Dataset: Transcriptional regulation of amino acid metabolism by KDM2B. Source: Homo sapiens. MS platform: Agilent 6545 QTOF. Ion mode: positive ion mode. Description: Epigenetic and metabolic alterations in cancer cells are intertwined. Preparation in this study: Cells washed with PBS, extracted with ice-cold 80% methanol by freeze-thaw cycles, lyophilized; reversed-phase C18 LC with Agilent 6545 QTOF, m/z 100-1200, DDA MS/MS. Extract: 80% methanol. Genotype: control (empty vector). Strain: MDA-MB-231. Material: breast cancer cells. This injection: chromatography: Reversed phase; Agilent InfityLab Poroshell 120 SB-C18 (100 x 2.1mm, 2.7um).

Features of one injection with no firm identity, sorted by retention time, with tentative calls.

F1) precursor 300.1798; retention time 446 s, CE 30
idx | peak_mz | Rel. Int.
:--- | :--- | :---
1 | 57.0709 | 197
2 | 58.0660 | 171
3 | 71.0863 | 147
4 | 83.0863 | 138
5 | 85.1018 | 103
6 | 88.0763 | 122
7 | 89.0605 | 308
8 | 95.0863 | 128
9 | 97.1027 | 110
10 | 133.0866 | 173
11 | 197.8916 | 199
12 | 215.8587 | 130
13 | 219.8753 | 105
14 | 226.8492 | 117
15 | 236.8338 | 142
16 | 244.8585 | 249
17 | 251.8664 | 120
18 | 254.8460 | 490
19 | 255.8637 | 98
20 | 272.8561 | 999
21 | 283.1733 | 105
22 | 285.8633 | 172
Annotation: Composition C15H26NO5+; not identified further. A better scan would help confirm this. Some main peaks are unassigned, so the spectrum may be mixed. The spectrum may be mixed.

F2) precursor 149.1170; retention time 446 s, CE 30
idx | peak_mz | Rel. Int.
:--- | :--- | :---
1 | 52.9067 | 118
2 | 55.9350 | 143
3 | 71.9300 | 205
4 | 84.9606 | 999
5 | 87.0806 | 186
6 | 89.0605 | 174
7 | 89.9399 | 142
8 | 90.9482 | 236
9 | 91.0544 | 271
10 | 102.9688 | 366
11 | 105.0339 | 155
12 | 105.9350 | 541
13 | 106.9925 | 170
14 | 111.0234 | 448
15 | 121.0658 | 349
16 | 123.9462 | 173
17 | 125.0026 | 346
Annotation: By mass alone: 89.0605 C4H9O2+, 87.0806 C5H11O+. Possible markers: 89.0605 (polyethylene glycol unit). The spectrum may be mixed.

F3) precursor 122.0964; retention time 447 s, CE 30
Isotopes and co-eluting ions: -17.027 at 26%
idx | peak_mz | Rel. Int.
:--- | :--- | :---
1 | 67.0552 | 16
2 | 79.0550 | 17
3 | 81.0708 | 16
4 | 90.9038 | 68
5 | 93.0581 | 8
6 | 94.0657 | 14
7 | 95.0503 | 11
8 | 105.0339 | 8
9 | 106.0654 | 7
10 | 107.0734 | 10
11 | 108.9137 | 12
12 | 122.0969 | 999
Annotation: Composition C8H12N+; not identified further.
